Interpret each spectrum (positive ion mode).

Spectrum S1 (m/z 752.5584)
117.0672 (55)
146.9804 (80)
184.0728 (1000) <C5H15NO4P+>
339.2851 (66)
361.2757 (284) <C23H37O3+>
362.2853 (91)
609.5318 (90)
611.5411 (260) <C41H71O3+>
612.5396 (59)
634.4500 (55)
693.5600 (59)
748.5522 (54)
750.5477 (271)
752.5533 (291) <C43H79NO7P+ precursor>
Which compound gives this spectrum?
Tentative composition C43H79NO7P+. Elutes at 596 s.

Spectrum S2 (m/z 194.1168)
135.0434 (315) <C8H7O2+ loss of C3H9N>
137.1323 (79)
148.0845 (71)
152.9320 (86)
170.9919 (75)
194.1177 (1000) <C11H16NO2+ precursor>
Identity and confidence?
Tentative composition C11H16NO2+. Elutes at 583 s.

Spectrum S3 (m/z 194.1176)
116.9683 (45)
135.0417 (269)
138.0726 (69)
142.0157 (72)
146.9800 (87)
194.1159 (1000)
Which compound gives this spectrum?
Tentative composition C11H16NO2+. Elutes at 584 s.

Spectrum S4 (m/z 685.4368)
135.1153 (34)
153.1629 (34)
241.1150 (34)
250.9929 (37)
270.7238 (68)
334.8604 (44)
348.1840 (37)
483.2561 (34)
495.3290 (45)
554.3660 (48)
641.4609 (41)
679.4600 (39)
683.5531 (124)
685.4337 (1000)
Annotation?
Tentative composition C42H63NaO4P+. This ion alone may not settle the call. Elutes at 631 s.

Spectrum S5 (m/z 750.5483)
119.0863 (102) <C9H11+>
184.0741 (1000)
203.1782 (115) <C15H23+>
342.3170 (102) <C24H40N+>
359.2627 (102)
361.2732 (307) <C23H37O3+>
484.2808 (141) <C25H43NO6P+>
570.6460 (102)
609.5191 (99)
611.5385 (531) <C41H71O3+>
612.5250 (148)
748.5225 (185)
748.5672 (97)
750.5419 (520) <C43H77NO7P+ precursor>
Annotation?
Tentative composition C43H77NO7P+. This scan alone may not settle the call. Elutes at 586 s.

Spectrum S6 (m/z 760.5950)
86.0954 (30)
101.0714 (24)
124.9991 (84) <C2H6O4P+>
148.0061 (24)
184.0735 (1000) <C5H15NO4P+>
185.0785 (58)
186.0791 (26)
756.5540 (22)
757.5594 (105)
758.5576 (42)
760.5837 (205) <C42H83NO8P+ precursor>
What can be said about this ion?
C42H83NO8P+; most likely C42H82NO8P as [M+H]+. No structure assigned. Elutes at 586 s.

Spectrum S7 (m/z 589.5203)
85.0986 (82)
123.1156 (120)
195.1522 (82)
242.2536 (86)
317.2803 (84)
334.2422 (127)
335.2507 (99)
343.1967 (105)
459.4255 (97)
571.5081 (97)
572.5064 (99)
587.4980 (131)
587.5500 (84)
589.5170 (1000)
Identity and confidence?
Tentative composition C38H69O4+. Elutes at 624 s.

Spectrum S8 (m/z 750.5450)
85.0979 (146)
86.0938 (131)
117.0687 (152) <C9H9+>
119.0848 (146) <C9H11+>
124.9964 (158)
184.0723 (1000) <C5H15NO4P+>
185.0734 (161)
305.2843 (131) <C21H37O+>
314.1561 (140) <C22H20NO+>
361.2790 (260)
387.2892 (236) <C25H39O3+>
609.5226 (248)
611.5316 (179)
750.5496 (328) <C43H77NO7P+ precursor>
Annotation?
Tentative composition C43H77NO7P+. Elutes at 602 s.

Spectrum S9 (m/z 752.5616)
83.0828 (163)
97.0998 (105) <C7H13+>
133.0989 (195)
184.0732 (1000) <C5H15NO4P+>
361.2724 (150) <C23H37O3+>
387.2845 (226)
390.2704 (99)
542.5121 (109) <C33H68NO4+>
609.5244 (148)
611.5446 (354) <C41H71O3+>
612.5428 (101) <C37H75NO3P+>
693.5685 (105)
750.5468 (259)
752.5669 (268) <C43H79NO7P+ precursor>
Which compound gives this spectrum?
Tentative composition C43H79NO7P+. Elutes at 594 s.

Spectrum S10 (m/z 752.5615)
93.0649 (57)
184.0736 (1000)
189.1642 (62) <C14H21+>
339.2931 (62)
361.2801 (147)
362.2395 (56)
387.2865 (158) <C25H39O3+>
390.2768 (61)
480.3015 (57)
609.5455 (106)
611.5450 (298) <C41H71O3+>
612.5414 (80)
750.5302 (225)
752.5578 (361) <C43H79NO7P+ precursor>
Best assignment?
Tentative composition C43H79NO7P+. Elutes at 595 s.

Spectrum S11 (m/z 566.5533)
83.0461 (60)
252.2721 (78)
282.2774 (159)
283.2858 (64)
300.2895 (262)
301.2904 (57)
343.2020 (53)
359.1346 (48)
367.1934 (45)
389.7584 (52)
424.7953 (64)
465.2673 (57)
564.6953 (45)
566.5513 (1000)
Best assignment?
Tentative composition C36H72NO3+. This scan alone may not settle the call. Elutes at 598 s.

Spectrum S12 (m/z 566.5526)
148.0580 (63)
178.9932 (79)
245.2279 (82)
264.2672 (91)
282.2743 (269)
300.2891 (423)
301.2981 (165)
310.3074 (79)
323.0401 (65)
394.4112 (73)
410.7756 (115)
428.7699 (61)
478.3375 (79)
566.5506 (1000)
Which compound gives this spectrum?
Tentative composition C36H72NO3+. Elutes at 600 s.

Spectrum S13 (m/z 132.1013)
86.0953 (890) <C5H12N+ loss of CH2O2>
87.0979 (199)
107.0122 (24)
115.9663 (33)
121.0292 (45)
121.9631 (37)
132.1016 (1000) <C6H14NO2+ precursor>
Best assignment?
C6H14NO2+; most likely C6H13NO2 as [M+H]+. No structure assigned. This scan alone may not settle the call. Elutes at 601 s.
Chance of each structure for C6H13NO2 [M+H]+: Leucine, CC(C)CC(N)C(=O)O: 25% | other: 75%

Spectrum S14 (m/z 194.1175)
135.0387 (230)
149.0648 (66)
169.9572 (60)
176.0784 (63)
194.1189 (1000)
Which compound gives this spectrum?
Tentative composition C11H16NO2+. Elutes at 618 s.

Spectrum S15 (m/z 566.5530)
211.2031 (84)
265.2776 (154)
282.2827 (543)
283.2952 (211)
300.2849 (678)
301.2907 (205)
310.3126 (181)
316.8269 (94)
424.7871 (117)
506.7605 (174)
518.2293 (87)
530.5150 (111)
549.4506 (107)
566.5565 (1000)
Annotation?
Tentative composition C36H72NO3+. Much of the strong signal is not assigned to this ion. Elutes at 594 s.

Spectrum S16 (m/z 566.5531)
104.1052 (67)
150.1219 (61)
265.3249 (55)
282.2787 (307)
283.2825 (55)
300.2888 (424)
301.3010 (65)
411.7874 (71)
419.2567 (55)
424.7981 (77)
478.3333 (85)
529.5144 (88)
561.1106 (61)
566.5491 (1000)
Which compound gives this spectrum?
Tentative composition C36H72NO3+. Elutes at 599 s.

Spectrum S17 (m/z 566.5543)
247.8585 (92)
264.2696 (77) <C18H34N+>
282.2733 (97)
283.2759 (87)
300.2890 (771) <C18H38NO2+>
301.2950 (135)
311.3128 (80)
328.3190 (85) <C20H42NO2+>
479.3254 (77)
500.4710 (87)
518.9992 (94)
530.0778 (92)
545.3599 (87)
566.5479 (1000) <C36H72NO3+ precursor>
Identity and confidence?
Tentative composition C36H72NO3+. This scan alone may not settle the call. Elutes at 596 s.

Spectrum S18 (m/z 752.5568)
97.1011 (208) <C7H13+>
124.9955 (147)
146.9783 (88)
184.0742 (1000)
339.2910 (88) <C21H39O3+>
361.2826 (208)
362.2801 (163)
387.2930 (100)
609.5157 (171)
611.5383 (352) <C41H71O3+>
612.5521 (190)
693.5777 (136)
750.5424 (411)
752.5605 (466) <C43H79NO7P+ precursor>
Identity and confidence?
Tentative composition C43H79NO7P+. Elutes at 611 s.

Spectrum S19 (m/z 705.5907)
124.9984 (41)
184.0733 (1000) <C5H15NO4P+>
185.0768 (37)
703.5733 (121)
705.5925 (151) <C39H82N2O6P+ precursor>
What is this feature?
Composition C39H82N2O6P+; not identified further. Elutes at 621 s.

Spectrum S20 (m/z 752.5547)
83.0836 (101)
108.0870 (94)
146.9812 (104)
184.0739 (1000)
187.1501 (92)
339.2912 (99) <C21H39O3+>
359.2658 (122)
361.2705 (195) <C23H37O3+>
364.2628 (128)
609.5148 (205)
611.5377 (425) <C41H71O3+>
612.5469 (126) <C37H75NO3P+>
750.5477 (461)
752.5549 (596)
Annotation?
Tentative composition C43H79NO7P+. Class: Glycerophospholipids. Elutes at 611 s.

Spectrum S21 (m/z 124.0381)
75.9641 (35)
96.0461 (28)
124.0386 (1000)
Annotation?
Composition C6H6NO2+; not identified further. This scan alone may not settle the call. Elutes at 584 s.

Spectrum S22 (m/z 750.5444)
149.1328 (104) <C11H17+>
184.0743 (1000)
330.2803 (107) <C22H36NO+>
361.2718 (256) <C23H37O3+>
364.2610 (143)
387.2953 (195)
609.5265 (102) <C41H69O3+>
610.5290 (100) <C37H73NO3P+>
611.5306 (188)
612.5429 (227)
693.5854 (122)
705.5167 (107) <C42H74O6P+ loss of CH3NO>
747.5726 (104)
750.5391 (469) <C43H77NO7P+ precursor>
Which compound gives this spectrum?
Tentative composition C43H77NO7P+. Elutes at 589 s.

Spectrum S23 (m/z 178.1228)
119.0476 (188) <C8H7O+ loss of C3H9N>
140.9954 (71)
152.1197 (81)
153.9373 (84)
155.9750 (91)
178.1232 (1000) <C11H16NO+ precursor>
Best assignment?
Tentative composition C11H16NO+. Elutes at 632 s.

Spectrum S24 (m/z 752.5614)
133.1050 (72)
184.0751 (1000)
361.2693 (172)
390.2776 (112)
392.3015 (90)
468.7234 (76)
486.8091 (76)
609.5197 (129)
610.5360 (136)
611.5435 (286) <C41H71O3+>
612.5429 (181) <C37H75NO3P+>
693.5585 (71)
750.5385 (271)
752.5611 (328) <C43H79NO7P+ precursor>
What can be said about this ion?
Tentative composition C43H79NO7P+. Elutes at 592 s.

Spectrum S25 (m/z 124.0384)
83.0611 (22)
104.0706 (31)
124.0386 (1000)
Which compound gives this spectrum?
Composition C6H6NO2+; not identified further. This scan alone may not settle the call. Elutes at 617 s.

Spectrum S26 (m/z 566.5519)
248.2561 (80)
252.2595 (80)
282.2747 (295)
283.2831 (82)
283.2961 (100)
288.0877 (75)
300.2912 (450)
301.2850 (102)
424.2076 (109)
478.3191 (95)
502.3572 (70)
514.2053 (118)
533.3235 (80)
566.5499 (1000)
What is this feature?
Tentative composition C36H72NO3+. Elutes at 592 s.

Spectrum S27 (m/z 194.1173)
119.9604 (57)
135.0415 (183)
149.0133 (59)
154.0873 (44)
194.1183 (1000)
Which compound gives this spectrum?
Tentative composition C11H16NO2+. This scan alone may not settle the call. Elutes at 619 s.

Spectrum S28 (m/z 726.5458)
86.0946 (186)
124.9980 (118) <C2H6O4P+>
184.0748 (1000)
341.2947 (122)
361.2778 (256)
362.2752 (99)
542.4946 (295) <C36H64NO2+>
585.5239 (392) <C39H69O3+>
586.5162 (105)
666.4733 (169)
685.4428 (373)
686.4470 (186)
724.5303 (245)
726.5369 (316)
What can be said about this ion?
Tentative composition C41H77NO7P+. Elutes at 602 s.

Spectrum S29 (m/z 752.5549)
86.0927 (75)
184.0737 (1000)
307.3041 (81)
361.2756 (116) <C23H37O3+>
387.2994 (106) <C22H44O3P+>
390.2761 (104)
485.2893 (63)
573.4931 (50) <C37H65O4+>
609.5143 (83)
611.5461 (230)
612.5471 (51)
613.5545 (54) <C41H73O3+>
750.5410 (333)
752.5558 (271) <C43H79NO7P+ precursor>
Which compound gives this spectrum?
Tentative composition C43H79NO7P+. Elutes at 614 s.

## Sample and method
Acquired on: maXis
Study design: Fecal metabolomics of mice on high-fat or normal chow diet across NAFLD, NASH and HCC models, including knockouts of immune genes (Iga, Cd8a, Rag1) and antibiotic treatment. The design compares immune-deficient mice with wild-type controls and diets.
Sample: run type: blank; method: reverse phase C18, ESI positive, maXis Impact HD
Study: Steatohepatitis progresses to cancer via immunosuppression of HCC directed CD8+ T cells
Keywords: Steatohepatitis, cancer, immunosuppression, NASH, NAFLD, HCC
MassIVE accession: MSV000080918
